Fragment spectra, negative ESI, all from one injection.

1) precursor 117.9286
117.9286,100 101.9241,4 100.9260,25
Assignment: Reads as inorganic or metal-containing ion. A better scan would help confirm this.

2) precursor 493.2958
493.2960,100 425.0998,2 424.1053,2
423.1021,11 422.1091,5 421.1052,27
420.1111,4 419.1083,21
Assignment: Ion formula C31H41O5-; adduct and structure open. A better scan would help confirm this.

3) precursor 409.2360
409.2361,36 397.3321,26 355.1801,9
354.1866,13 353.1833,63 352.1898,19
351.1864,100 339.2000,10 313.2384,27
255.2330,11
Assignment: Ion formula C19H38O7P-; adduct and structure open. A better scan would help confirm this. Much of the strong signal is not assigned to this ion.

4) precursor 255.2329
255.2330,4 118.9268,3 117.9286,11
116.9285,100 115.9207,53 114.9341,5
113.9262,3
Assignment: Tentative composition C16H31O2-. Possibly formed in the source. Much of the strong signal is not assigned to this ion.

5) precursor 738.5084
738.5104,17 [C41H73NO8P- (precursor)] 279.2332,100 [C18H31O2-] 78.9589,17 [O3P-]
Assignment: Ion C41H73NO8P-, likely [M-H]- of C41H74NO8P; structure open.

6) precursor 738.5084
738.5088,20 [C41H73NO8P- (precursor)] 279.2332,100 [C18H31O2-] 78.9589,20 [O3P-]
Assignment: Ion C41H73NO8P-, likely [M-H]- of C41H74NO8P; structure open.

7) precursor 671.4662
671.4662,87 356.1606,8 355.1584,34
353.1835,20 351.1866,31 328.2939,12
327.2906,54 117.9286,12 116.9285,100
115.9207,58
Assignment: Ion formula C37H68O8P-; adduct and structure open. A better scan would help confirm this.

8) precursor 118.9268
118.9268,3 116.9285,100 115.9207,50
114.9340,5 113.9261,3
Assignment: Reads as inorganic or metal-containing ion.

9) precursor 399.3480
399.3481,100 [C24H47O4- (precursor)] 353.3423,7 [C23H45O2- (CH2O2 lost)] 351.3272,4 [C23H43O2- (CH4O2 lost)]
Assignment: Ion formula C24H47O4-; adduct and structure open. Class: Fatty Acyls.

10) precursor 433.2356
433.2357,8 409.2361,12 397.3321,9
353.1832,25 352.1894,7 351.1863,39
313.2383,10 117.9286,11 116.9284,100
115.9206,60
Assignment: Ion formula C21H38O7P-; adduct and structure open. A better scan would help confirm this. Much of the strong signal is not assigned to this ion.

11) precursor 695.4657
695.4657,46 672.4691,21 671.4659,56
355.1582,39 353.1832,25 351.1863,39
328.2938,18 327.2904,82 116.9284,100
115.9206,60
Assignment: Ion formula C39H68O8P-; adduct and structure open. A better scan would help confirm this.

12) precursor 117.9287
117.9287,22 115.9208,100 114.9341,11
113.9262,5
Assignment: Reads as inorganic or metal-containing ion.

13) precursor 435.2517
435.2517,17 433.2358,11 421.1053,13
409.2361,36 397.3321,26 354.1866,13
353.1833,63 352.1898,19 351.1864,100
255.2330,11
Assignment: Ion formula C21H40O7P-; adduct and structure open. A better scan would help confirm this. Much of the strong signal is not assigned to this ion.

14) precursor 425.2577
425.2579,100 [C20H41O7S- (precursor)] 122.9758,1 [C2H3O4S-] 96.9602,17 [HO4S-]
79.9574,1
Assignment: [M-H]- of C20H42O7S; a weak lead is 2-[2-(2-tetradecoxyethoxy)ethoxy]ethyl hydrogen sulfate, CCCCCCCCCCCCCCOCCOCCOCCOS(=O)(=O)O or something close to it. Class: Organic sulfuric acids and derivatives.
Ranked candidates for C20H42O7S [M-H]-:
2-[2-(2-tetradecoxyethoxy)ethoxy]ethyl hydrogen sulfate, CCCCCCCCCCCCCCOCCOCCOCCOS(=O)(=O)O (0.51)
something else (0.49)

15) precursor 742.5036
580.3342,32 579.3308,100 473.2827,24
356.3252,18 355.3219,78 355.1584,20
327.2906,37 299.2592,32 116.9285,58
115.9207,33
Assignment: Tentative composition C40H73NO9P-. A better scan would help confirm this. Much of the strong signal is not assigned to this ion.

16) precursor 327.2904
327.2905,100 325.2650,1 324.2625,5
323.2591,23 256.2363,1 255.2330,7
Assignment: Ion formula C20H39O3-; adduct and structure open.

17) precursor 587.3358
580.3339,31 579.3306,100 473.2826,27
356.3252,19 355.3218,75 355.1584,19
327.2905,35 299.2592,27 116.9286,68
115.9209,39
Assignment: Ion formula C30H52O9P-; adduct and structure open. A better scan would help confirm this. Much of the strong signal is not assigned to this ion.

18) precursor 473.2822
473.2830,100 [C28H42O4P- (precursor)] 457.2509,1 [C27H38O4P- (CH4 lost)] 205.1594,1 [C14H21O-]
Assignment: Tentative composition C28H42O4P-. A better scan would help confirm this.
Ranked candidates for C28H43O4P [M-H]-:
CC(C)(C)c1cc(-c2cc(C(C)(C)C)cc(C(C)(C)C)c2OP(O)O)c(O)c(C(C)(C)C)c1 (0.18)
bis(4-octylphenyl) hydrogen phosphate, CCCCCCCCc1ccc(OP(=O)(O)Oc2ccc(CCCCCCCC)cc2)cc1 (0.03)
something else (0.79)

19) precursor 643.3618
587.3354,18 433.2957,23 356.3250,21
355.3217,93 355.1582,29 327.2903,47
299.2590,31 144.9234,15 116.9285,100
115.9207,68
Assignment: Ion formula C33H56O10P-; adduct and structure open. A better scan would help confirm this.

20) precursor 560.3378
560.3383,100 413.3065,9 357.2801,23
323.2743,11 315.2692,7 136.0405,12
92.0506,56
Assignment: Tentative formulas, best first: C35H46NO5-, score 0.87. Top candidate: [M-H]- of C35H47NO5. If C35H46NO5-: peaks explained: 413.3065 C27H41O3-, 357.2801 C24H37O2-, 323.2743 C24H35-, 315.2692 C22H35O-, 136.0405 C7H6NO2-, 92.0506 C6H6N-. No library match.

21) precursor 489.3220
489.3220,81 [C29H45O6- (precursor)] 449.2913,12 [C26H41O6- (C3H4 lost)] 445.2955,12 [C27H41O5- (C2H4O lost)]
442.3043,28 441.3010,100 [C28H41O4- (CH4O2 lost)] 440.3018,9
Assignment: Tentative composition C29H45O6-.

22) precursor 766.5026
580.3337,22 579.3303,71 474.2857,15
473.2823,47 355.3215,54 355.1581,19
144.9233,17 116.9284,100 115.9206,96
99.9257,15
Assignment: Tentative composition C42H73NO9P-. A better scan would help confirm this. Much of the strong signal is not assigned to this ion.

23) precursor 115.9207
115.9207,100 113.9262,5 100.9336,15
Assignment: Reads as inorganic or metal-containing ion.

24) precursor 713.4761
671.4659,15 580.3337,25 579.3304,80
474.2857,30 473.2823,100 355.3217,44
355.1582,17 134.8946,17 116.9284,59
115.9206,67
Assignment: Tentative composition C39H70O9P-. A better scan would help confirm this. Much of the strong signal is not assigned to this ion.

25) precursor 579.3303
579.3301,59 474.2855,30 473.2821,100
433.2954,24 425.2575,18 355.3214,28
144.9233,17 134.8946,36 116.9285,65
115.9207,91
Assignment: Ion formula C28H52O10P-; adduct and structure open. A better scan would help confirm this. Much of the strong signal is not assigned to this ion.

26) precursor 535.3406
535.3450,13 [C28H52ClO7- (precursor)] 499.3642,100 [C28H51O7- (HCl lost)] 255.2331,23 [C16H31O2-]
125.0973,22 [C8H13O-]
Assignment: Tentative composition C28H52ClO7-.

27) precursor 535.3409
499.3643,100 [C28H51O7- (HCl lost)] 255.2332,24 [C16H31O2-] 125.0972,22 [C8H13O-]
Assignment: Tentative composition C28H52ClO7-.

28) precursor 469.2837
469.2842,100 [C22H45O8S- (precursor)] 122.9759,1 [C2H3O4S-] 96.9602,14 [HO4S-]
Assignment: [M-H]- of C22H46O8S; a weak lead is CCCCCCCCCCCCCCOCCOCCOCCOCCOS(=O)(=O)O or something close to it.
Ranked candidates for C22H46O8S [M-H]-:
CCCCCCCCCCCCCCOCCOCCOCCOCCOS(=O)(=O)O (0.51)
something else (0.49)

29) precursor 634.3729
634.3729,100 [C31H57NO10P- (precursor)] 480.2728,3 255.2332,29 [C16H31O2-]
171.1029,81 [C9H15O3-] 168.0069,2 152.9959,3
78.9589,4 [O3P-]
Assignment: Ion C31H57NO10P-, likely [M-H]- of C31H58NO10P; structure open.
Ranked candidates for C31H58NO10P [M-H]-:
CCCCCCCCCCCCCCCC(=O)OCC(COP(=O)(O)OCCNC=O)OC(=O)CCCCCCCC=O (in silico) (0.10)
something else (0.90)

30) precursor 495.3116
495.3145,100 [C31H43O5- (precursor)] 451.3224,29 [C30H43O3- (CO2 lost)] 119.0867,18 [C9H11-]
Assignment: Ion C31H43O5-, likely [M-H]- of C31H44O5; structure open.
Ranked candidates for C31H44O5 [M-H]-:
CC1CCC2(C(=O)O)CCC3(C)C(=CC(=O)C4C5(C)CC(=CO)C(=O)C(C)(C)C5CCC43C)C2C1C (0.05)
CC1(C)CCC2(C(=O)O)CCC3(C)C(=CCC4C5(C)C=C(C(=O)O)C(=O)C(C)(C)C5CCC43C)C2C1 (0.04)
C=C(C(=O)CC(C)C1CCC2(C)C3=CCC(C(=C)C)C(C)(CCC(=O)O)C3=CCC12C)C(C)C(=O)O (0.03)
something else (0.88)
